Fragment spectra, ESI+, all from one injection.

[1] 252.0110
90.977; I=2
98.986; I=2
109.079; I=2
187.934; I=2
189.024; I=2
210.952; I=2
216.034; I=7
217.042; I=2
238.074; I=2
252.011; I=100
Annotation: C9H7ClN5S+; most likely C9H6ClN5S as [M+H]+. No structure assigned. It comes off at 86 s.

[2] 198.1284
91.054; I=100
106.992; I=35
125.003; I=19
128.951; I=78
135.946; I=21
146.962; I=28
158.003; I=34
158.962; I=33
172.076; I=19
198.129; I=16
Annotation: Ion formula probably C14H16N+. Some main peaks are unassigned, so the spectrum may be mixed. It comes off at 164 s.

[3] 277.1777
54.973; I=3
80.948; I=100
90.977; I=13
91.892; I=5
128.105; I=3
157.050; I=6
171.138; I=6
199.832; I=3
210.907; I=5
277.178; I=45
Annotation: Ion formula probably C15H26NaO3+. This ion alone may not settle the call. Some main peaks are unassigned, so the spectrum may be mixed. It comes off at 249 s.

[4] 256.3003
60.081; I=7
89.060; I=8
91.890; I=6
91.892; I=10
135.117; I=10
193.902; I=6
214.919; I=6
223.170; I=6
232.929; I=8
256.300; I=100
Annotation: Ion formula probably C17H38N+. It comes off at 305 s.

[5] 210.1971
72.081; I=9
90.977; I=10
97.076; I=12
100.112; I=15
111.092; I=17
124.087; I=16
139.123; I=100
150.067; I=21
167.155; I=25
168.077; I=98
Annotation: Ion formula probably C12H24N3+. It comes off at 450 s.
Peaks:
- 72.081: C4H10N+
- 97.076: C5H9N2+
- 100.112: C6H14N+
- 111.092: C6H11N2+ (loss of C6H13N)
- 124.087: C6H10N3+ (loss of C6H14)
- 139.123: C8H15N2+ (loss of C4H9N)
- 167.155: C10H19N2+ (loss of C2H5N)

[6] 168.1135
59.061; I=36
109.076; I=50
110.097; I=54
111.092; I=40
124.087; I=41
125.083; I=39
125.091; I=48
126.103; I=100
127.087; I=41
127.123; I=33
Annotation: Ion formula probably C8H14N3O+. It comes off at 494 s.
Peaks:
- 59.061: C2H7N2+
- 109.076: C6H9N2+ (loss of C2H5NO)
- 110.097: C7H12N+ (loss of CH2N2O)
- 111.092: C6H11N2+ (loss of C2H3NO)
- 124.087: C6H10N3+ (loss of C2H4O)
- 126.103: C6H12N3+ (loss of C2H2O)
- 127.087: C6H11N2O+ (loss of C2H3N)

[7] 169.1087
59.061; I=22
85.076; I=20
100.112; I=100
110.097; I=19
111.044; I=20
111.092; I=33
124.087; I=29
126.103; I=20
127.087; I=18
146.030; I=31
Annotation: Ion formula probably C7H13N4O+. This ion alone may not settle the call. It comes off at 498 s.

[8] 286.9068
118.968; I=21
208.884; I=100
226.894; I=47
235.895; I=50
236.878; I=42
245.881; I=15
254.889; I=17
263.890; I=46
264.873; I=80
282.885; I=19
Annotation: Reads as inorganic or metal-containing ion. It comes off at 502 s.

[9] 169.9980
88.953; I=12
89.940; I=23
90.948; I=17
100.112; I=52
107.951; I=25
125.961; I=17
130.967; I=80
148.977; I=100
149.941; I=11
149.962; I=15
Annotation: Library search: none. Formula: undetermined. It comes off at 535 s.

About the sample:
Sample origin: Homo sapiens
Acquired on: Q Exactive
Material: serum
Title: U19 T1000 Serum Untargeted Metabolomics
Repository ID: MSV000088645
